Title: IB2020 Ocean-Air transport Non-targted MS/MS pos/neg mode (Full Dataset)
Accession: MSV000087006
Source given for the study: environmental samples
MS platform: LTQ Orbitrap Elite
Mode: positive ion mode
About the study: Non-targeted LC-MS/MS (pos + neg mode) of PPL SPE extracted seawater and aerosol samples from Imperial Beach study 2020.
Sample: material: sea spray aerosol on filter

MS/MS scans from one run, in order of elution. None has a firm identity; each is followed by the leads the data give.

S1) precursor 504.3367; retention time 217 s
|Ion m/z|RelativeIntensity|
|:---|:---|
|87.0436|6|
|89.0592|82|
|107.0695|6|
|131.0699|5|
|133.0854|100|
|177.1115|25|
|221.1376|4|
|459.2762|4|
Tentatively CCOCCOCCOCCOCCOCCOCCOCCOCCOCCOCCO (C22H46O11, [M+NH4]+). Likely class: Organooxygen compounds. Estimated probability 0.64.
Peak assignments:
m/z 87.0436 C4H7O2+
m/z 89.0592 C4H9O2+
m/z 107.0695 C4H11O3+
m/z 131.0699 C6H11O3+
m/z 133.0854 C6H13O3+
m/z 177.1115 C8H17O4+
Chance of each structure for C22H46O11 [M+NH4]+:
CCOCCOCCOCCOCCOCCOCCOCCOCCOCCOCCO: 64%
OCCOCCOCCOCCOCCCCOCCOCCOCCOCCOCCO: 3%
not listed: 33%

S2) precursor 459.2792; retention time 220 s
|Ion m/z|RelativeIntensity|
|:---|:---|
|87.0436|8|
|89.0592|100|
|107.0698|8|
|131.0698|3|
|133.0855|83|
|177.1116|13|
[M+H]+ of C20H42O11, probably decaethylene glycol, OCCOCCOCCOCCOCCOCCOCCOCCOCCOCCO. Estimated probability 0.72.
Peak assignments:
m/z 87.0436 C4H7O2+
m/z 89.0592 C4H9O2+ (piece *CCOCCO)
m/z 107.0698 C4H11O3+ (piece *OCCOCCO)
m/z 133.0855 C6H13O3+ (piece *CCOCCOCCO)
m/z 177.1116 C8H17O4+ (piece *CCOCCOCCOCCO)
Chance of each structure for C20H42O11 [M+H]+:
decaethylene glycol, OCCOCCOCCOCCOCCOCCOCCOCCOCCOCCO: 72%
not listed: 28%

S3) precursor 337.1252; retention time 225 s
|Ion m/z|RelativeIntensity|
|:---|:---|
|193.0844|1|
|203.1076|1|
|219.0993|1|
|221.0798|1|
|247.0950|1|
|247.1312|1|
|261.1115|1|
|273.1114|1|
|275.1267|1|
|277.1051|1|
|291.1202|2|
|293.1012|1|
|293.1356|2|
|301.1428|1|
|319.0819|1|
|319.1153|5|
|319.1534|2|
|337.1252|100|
Ion C15H22NaO7+, likely [M+Na]+ of C15H22O7; structure open.

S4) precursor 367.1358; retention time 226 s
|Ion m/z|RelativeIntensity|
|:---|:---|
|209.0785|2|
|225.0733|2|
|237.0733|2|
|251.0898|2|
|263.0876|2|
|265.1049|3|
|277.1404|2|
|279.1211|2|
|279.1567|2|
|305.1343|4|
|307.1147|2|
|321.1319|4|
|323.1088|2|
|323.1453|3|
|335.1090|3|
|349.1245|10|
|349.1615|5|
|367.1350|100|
Ion formula probably C16H24NaO8+. Estimated probability 0.83.
Peak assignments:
m/z 209.0785 C9H14NaO4+
m/z 225.0733 C9H14NaO5+
m/z 237.0733 C10H14NaO5+
m/z 251.0898 C13H15O5+
m/z 263.0876 C12H16NaO5+
m/z 277.1404 C14H22NaO4+
m/z 279.1211 C15H19O5+
m/z 305.1343 C15H22NaO5+
m/z 307.1147 C14H20NaO6+
m/z 323.1088 C14H20NaO7+
m/z 323.1453 C15H24NaO6+
m/z 335.1090 C15H20NaO7+
m/z 349.1245 C16H22NaO7+
m/z 367.1350 C16H24NaO8+ precursor

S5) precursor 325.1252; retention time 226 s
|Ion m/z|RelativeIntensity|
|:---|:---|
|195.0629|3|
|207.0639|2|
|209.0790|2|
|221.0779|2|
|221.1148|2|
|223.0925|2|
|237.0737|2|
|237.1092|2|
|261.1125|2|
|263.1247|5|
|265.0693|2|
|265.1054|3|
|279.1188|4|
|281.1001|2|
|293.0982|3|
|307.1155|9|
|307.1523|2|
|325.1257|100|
Ion C14H22NaO7+, likely [M+Na]+ of C14H22O7; structure open. Estimated probability 0.75.
Peak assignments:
m/z 195.0629 C8H12NaO4+
m/z 207.0639 C11H11O4+
m/z 221.0779 C10H14NaO4+
m/z 221.1148 C11H18NaO3+
m/z 223.0925 C10H16NaO4+
m/z 237.1092 C11H18NaO4+
m/z 263.1247 C13H20NaO4+
m/z 265.1054 C14H17O5+
m/z 279.1188 C13H20NaO5+
m/z 293.0982 C13H18NaO6+
m/z 325.1257 C14H22NaO7+ precursor

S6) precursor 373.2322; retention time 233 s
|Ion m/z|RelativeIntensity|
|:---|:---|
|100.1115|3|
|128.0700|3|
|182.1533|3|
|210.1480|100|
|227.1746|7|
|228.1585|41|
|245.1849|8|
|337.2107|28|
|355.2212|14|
Tentatively O=C(O)CCCCC(=O)NCCCCCCNC(=O)CCCCC(=O)O (C18H32N2O6, [M+H]+). Estimated probability 0.68.
Peak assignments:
m/z 210.1480 C12H20NO2+
m/z 227.1746 C12H23N2O2+
m/z 228.1585 C12H22NO3+
m/z 245.1849 C12H25N2O3+
m/z 337.2107 C18H29N2O4+
m/z 355.2212 C18H31N2O5+
Chance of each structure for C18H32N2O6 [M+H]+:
O=C(O)CCCCC(=O)NCCCCCCNC(=O)CCCCC(=O)O: 68%
CC1(C)OC(=O)N(CCCCCCN2C(=O)OC(C)(C)C2(C)O)C1(C)O: 4%
not listed: 28%

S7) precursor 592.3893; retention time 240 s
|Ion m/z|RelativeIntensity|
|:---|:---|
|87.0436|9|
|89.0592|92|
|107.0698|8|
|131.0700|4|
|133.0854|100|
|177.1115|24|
Ion C26H58NO13+, likely [M+NH4]+ of C26H54O13; structure open. Estimated probability 0.77.
Peak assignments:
m/z 87.0436 C4H7O2+
m/z 89.0592 C4H9O2+
m/z 107.0698 C4H11O3+
m/z 131.0700 C6H11O3+
m/z 133.0854 C6H13O3+
m/z 177.1115 C8H17O4+
Chance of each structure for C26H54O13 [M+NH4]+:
CCOCCOCCOCCOCCOCCOCCOCCOCCOCCOCCOCCOCCO: 43%
OCCOCCOCCOCCOCCOCCCCOCCOCCOCCOCCOCCOCCO: 5%
not listed: 52%

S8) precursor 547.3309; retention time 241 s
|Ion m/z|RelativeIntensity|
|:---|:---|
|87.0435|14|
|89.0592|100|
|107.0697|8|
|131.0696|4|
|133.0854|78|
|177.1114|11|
[M+H]+ of C24H50O13, probably dodecaethylene glycol, OCCOCCOCCOCCOCCOCCOCCOCCOCCOCCOCCOCCO. Likely class: Organooxygen compounds. Estimated probability 0.84.
Peak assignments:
m/z 87.0435 C4H7O2+
m/z 89.0592 C4H9O2+ (piece *CCOCCO)
m/z 107.0697 C4H11O3+ (piece *OCCOCCO)
m/z 133.0854 C6H13O3+ (piece *CCOCCOCCO)
m/z 177.1114 C8H17O4+ (piece *CCOCCOCCOCCO)
Chance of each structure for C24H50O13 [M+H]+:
dodecaethylene glycol, OCCOCCOCCOCCOCCOCCOCCOCCOCCOCCOCCOCCO: 84%
not listed: 16%

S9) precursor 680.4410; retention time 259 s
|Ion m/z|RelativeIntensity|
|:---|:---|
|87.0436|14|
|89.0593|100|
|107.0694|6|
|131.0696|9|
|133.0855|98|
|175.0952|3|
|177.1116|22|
Ion C30H66NO15+, likely [M+NH4]+ of C30H62O15; structure open. Estimated probability 0.87.
Peak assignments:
m/z 87.0436 C4H7O2+
m/z 89.0593 C4H9O2+
m/z 107.0694 C4H11O3+
m/z 131.0696 C6H11O3+
m/z 133.0855 C6H13O3+
m/z 177.1116 C8H17O4+
Chance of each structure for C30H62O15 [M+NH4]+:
CCOCCOCCOCCOCCOCCOCCOCCOCCOCCOCCOCCOCCOCCOCCO: 43%
OCCOCCOCCOCCOCCOCCOCCCCOCCOCCOCCOCCOCCOCCOCCO: 17%
not listed: 40%

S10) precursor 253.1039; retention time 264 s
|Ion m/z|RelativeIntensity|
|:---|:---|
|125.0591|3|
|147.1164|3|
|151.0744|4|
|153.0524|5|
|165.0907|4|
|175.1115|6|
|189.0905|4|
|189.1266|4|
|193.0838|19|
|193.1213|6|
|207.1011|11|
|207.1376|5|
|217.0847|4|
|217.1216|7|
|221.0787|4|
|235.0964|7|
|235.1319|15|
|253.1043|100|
Ion formula probably C11H18NaO5+. The call may need more than this one scan.

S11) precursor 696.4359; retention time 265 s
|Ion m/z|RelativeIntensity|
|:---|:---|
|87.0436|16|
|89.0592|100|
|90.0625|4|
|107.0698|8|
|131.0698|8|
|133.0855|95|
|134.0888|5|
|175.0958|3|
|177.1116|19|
[M+NH4]+ of C30H62O16, probably HO-PEG15-OH, OCCOCCOCCOCCOCCOCCOCCOCCOCCOCCOCCOCCOCCOCCOCCO. Estimated probability 0.89.
Peak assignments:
m/z 87.0436 C4H7O2+
m/z 89.0592 C4H9O2+ (piece *CCOCCO)
m/z 107.0698 C4H11O3+ (piece *OCCOCCO)
m/z 131.0698 C6H11O3+
m/z 133.0855 C6H13O3+ (piece *CCOCCOCCO)
m/z 177.1116 C8H17O4+ (piece *CCOCCOCCOCCO)
Chance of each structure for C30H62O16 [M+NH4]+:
HO-PEG15-OH, OCCOCCOCCOCCOCCOCCOCCOCCOCCOCCOCCOCCOCCOCCOCCO: 89%
not listed: 11%

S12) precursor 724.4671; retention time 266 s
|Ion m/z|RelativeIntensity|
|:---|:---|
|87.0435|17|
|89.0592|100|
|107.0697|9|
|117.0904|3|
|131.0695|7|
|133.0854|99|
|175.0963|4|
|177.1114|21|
Ion formula probably C32H70NO16+. Estimated probability 0.59.
Peak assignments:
m/z 87.0435 C4H7O2+
m/z 89.0592 C4H9O2+
m/z 107.0697 C4H11O3+
m/z 131.0695 C6H11O3+
m/z 133.0854 C6H13O3+
m/z 177.1114 C8H17O4+
Chance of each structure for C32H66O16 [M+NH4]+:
OCCOCCOCCOCCOCCOCCOCCOCCCCOCCOCCOCCOCCOCCOCCOCCO (in silico): 11%
CCOCCOCCOCCOCCOCCOCCOCCOCCOCCOCCOCCOCCOCCOCCOCCO: 4%
not listed: 85%

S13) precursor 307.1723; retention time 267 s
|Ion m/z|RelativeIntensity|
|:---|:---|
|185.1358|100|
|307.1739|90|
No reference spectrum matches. Formula candidates: C18H27O2S+ (65% of fragment height). The first would be C18H26O2S as [M+H]+.

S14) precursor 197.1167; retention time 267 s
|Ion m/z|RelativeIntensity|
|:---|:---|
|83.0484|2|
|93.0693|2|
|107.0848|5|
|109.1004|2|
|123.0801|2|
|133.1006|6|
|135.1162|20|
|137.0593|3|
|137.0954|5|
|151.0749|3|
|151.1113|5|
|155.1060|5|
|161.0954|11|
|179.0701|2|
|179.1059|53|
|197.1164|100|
[M+H]+ of C11H16O3, probably Loliolide, CC1(C)CC(O)CC2(C)OC(=O)C=C12. Estimated probability 0.82.
Peak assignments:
m/z 107.0848 C8H11+
m/z 133.1006 C10H13+
m/z 135.1162 C10H15+
m/z 137.0593 C8H9O2+
m/z 137.0954 C9H13O+
m/z 151.0749 C9H11O2+
m/z 151.1113 C10H15O+
m/z 155.1060 C9H15O2+
m/z 161.0954 C11H13O+
m/z 179.1059 C11H15O2+
m/z 197.1164 C11H17O3+ precursor
Chance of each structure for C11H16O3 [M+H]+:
Loliolide, CC1(C)CC(O)CC2(C)OC(=O)C=C12: 82%
not listed: 18%

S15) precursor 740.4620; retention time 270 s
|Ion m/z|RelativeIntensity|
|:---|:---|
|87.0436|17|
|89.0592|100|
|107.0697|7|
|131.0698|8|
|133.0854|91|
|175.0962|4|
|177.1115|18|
[M+NH4]+ of C32H66O17, probably HO-PEG16-OH, OCCOCCOCCOCCOCCOCCOCCOCCOCCOCCOCCOCCOCCOCCOCCOCCO. Likely class: Organooxygen compounds. Estimated probability 0.84.
Peak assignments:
m/z 87.0436 C4H7O2+
m/z 89.0592 C4H9O2+ (piece *CCOCCO)
m/z 107.0697 C4H11O3+ (piece *OCCOCCO)
m/z 131.0698 C6H11O3+
m/z 133.0854 C6H13O3+ (piece *CCOCCOCCO)
m/z 177.1115 C8H17O4+ (piece *CCOCCOCCOCCO)
Chance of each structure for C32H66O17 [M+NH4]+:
HO-PEG16-OH, OCCOCCOCCOCCOCCOCCOCCOCCOCCOCCOCCOCCOCCOCCOCCOCCO: 84%
not listed: 16%

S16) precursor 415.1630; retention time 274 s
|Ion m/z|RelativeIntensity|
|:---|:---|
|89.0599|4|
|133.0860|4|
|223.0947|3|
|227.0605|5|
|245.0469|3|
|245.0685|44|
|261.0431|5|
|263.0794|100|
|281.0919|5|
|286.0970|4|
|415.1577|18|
Reads as metal adduct ion. Estimated probability 0.54.

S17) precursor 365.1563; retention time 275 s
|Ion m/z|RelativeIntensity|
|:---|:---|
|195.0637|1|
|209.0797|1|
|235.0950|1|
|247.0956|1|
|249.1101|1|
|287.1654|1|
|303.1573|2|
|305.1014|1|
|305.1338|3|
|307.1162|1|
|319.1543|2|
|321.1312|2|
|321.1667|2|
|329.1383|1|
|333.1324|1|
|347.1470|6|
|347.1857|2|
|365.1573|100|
Ion C17H26NaO7+, likely [M+Na]+ of C17H26O7; structure open.

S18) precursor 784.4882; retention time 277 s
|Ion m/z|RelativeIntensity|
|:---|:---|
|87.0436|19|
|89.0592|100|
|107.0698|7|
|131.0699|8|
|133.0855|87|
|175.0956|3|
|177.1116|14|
[M+NH4]+ of C34H70O18, probably HO-PEG17-OH, OCCOCCOCCOCCOCCOCCOCCOCCOCCOCCOCCOCCOCCOCCOCCOCCOCCO. Likely class: Organooxygen compounds. Estimated probability 0.87.
Peak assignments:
m/z 87.0436 C4H7O2+
m/z 89.0592 C4H9O2+ (piece *CCOCCO)
m/z 107.0698 C4H11O3+ (piece *OCCOCCO)
m/z 131.0699 C6H11O3+
m/z 133.0855 C6H13O3+ (piece *CCOCCOCCO)
m/z 177.1116 C8H17O4+ (piece *CCOCCOCCOCCO)
Chance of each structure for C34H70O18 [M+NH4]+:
HO-PEG17-OH, OCCOCCOCCOCCOCCOCCOCCOCCOCCOCCOCCOCCOCCOCCOCCOCCOCCO: 87%
not listed: 13%

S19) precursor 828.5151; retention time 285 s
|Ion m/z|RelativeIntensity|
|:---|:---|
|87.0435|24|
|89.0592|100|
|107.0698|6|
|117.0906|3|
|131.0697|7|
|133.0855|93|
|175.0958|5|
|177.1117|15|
[M+NH4]+ of C36H74O19, probably OCCOCCOCCOCCOCCOCCOCCOCCOCCOCCOCCOCCOCCOCCOCCOCCOCCOCCO. Likely class: Organooxygen compounds. Estimated probability 0.70.
Peak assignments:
m/z 87.0435 C4H7O2+
m/z 89.0592 C4H9O2+ (piece *CCOCCO)
m/z 107.0698 C4H11O3+ (piece *OCCOCCO)
m/z 131.0697 C6H11O3+
m/z 133.0855 C6H13O3+ (piece *CCOCCOCCO)
m/z 175.0958 C8H15O4+
m/z 177.1117 C8H17O4+ (piece *CCOCCOCCOCCO)
Chance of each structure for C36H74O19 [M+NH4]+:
OCCOCCOCCOCCOCCOCCOCCOCCOCCOCCOCCOCCOCCOCCOCCOCCOCCOCCO: 70%
not listed: 30%

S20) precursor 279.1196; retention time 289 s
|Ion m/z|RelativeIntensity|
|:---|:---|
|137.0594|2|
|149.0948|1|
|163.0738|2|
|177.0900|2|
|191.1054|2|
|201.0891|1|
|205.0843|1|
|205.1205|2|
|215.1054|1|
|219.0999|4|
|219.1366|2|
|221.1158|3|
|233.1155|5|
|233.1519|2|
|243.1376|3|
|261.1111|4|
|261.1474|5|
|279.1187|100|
Composition C13H20NaO5+; not identified further. Another ion of the same compound would help confirm this. Estimated probability 0.98.
Peak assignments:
m/z 137.0594 C8H9O2+
m/z 149.0948 C10H13O+
m/z 177.0900 C11H13O2+
m/z 191.1054 C12H15O2+
m/z 205.0843 C12H13O3+
m/z 219.0999 C13H15O3+
m/z 221.1158 C13H17O3+
m/z 279.1187 C13H20NaO5+ precursor

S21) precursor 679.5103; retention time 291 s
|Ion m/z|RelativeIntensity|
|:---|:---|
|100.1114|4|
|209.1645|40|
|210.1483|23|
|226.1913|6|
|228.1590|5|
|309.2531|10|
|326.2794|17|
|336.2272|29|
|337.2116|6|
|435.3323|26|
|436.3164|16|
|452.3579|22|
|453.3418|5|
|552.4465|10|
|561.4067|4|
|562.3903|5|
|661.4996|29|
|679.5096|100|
Ion C36H67N6O6+, likely [M+H]+ of C36H66N6O6; structure open. Estimated probability 0.87.
Peak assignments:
m/z 100.1114 C6H14N+
m/z 209.1645 C12H21N2O+
m/z 210.1483 C12H20NO2+
m/z 226.1913 C12H24N3O+
m/z 228.1590 C12H22NO3+
m/z 309.2531 C18H33N2O2+
m/z 326.2794 C18H36N3O2+
m/z 336.2272 C18H30N3O3+
m/z 435.3323 C24H43N4O3+
m/z 452.3579 C24H46N5O3+
m/z 453.3418 C24H45N4O4+
m/z 552.4465 C30H58N5O4+
m/z 661.4996 C36H65N6O5+
m/z 679.5096 C36H67N6O6+ precursor
Chance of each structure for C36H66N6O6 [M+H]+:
O=C1CCCCC(=O)NCCCCCCNC(=O)CCCCC(=O)NCCCCCCNC(=O)CCCCC(=O)NCCCCCCN1: 49%
CC(C)CC1CNC(=O)CCCCC(=O)NCC(CC(C)C)NC(=O)CCCCC(=O)NC(CC(C)C)CNC(=O)CCCCC(=O)N1 (in silico): 4%
not listed: 47%

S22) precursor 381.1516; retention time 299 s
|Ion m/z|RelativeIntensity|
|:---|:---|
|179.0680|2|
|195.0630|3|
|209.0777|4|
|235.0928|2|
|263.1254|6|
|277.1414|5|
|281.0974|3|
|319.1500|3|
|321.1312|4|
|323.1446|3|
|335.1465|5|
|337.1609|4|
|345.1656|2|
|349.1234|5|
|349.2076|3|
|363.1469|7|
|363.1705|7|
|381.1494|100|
Ion C17H26NaO8+, likely [M+Na]+ of C17H26O8; structure open. A better scan would help confirm this. Estimated probability 0.75.
Peak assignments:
m/z 179.0680 C8H12NaO3+
m/z 195.0630 C8H12NaO4+
m/z 209.0777 C9H14NaO4+
m/z 235.0928 C11H16NaO4+
m/z 263.1254 C13H20NaO4+
m/z 319.1500 C16H24NaO5+
m/z 321.1312 C17H21O6+
m/z 323.1446 C15H24NaO6+
m/z 337.1609 C16H26NaO6+
m/z 381.1494 C17H26NaO8+ precursor

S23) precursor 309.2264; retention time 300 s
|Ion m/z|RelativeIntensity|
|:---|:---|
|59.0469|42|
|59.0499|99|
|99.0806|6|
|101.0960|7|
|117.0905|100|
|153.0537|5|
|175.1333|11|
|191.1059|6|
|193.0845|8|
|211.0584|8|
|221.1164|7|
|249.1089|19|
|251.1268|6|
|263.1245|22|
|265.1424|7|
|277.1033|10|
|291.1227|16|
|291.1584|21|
Tentatively PPG (5), CC(O)COC(C)COC(C)COC(C)COC(C)CO or a related isomer (C15H32O6, [M+H]+). A better scan would help confirm this. Estimated probability 0.59.
Peak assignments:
m/z 59.0499 C3H7O+
m/z 99.0806 C6H11O+
m/z 101.0960 C6H13O+
m/z 117.0905 C6H13O2+
Chance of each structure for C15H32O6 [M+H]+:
PPG (5), CC(O)COC(C)COC(C)COC(C)COC(C)CO: 38%
CC(O)COC(C)COCC(C)OCC(C)OCC(C)O: 10%
not listed: 52%

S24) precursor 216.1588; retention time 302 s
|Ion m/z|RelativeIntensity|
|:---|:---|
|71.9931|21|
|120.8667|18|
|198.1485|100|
Ion C11H22NO3+, likely [M+H]+ of C11H21NO3; structure open. Estimated probability 0.83.
Peak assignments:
m/z 198.1485 C11H20NO2+

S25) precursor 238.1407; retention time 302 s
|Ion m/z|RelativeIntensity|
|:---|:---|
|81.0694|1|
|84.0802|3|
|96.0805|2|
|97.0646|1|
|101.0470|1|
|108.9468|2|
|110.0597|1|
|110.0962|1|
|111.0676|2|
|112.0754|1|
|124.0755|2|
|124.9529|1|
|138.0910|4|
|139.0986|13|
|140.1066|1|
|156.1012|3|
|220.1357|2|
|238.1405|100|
Ion C11H21NNaO3+, likely [M+Na]+ of C11H21NO3; structure open. Another ion of the same compound would help confirm this. Estimated probability 0.77.
Peak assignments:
m/z 81.0694 C6H9+
m/z 84.0802 C5H10N+
m/z 96.0805 C6H10N+
m/z 97.0646 C6H9O+
m/z 110.0597 C6H8NO+
m/z 110.0962 C7H12N+
m/z 112.0754 C6H10NO+
m/z 124.0755 C7H10NO+
m/z 138.0910 C8H12NO+
m/z 140.1066 C8H14NO+
m/z 156.1012 C8H14NO2+
m/z 238.1405 C11H21NNaO3+ precursor
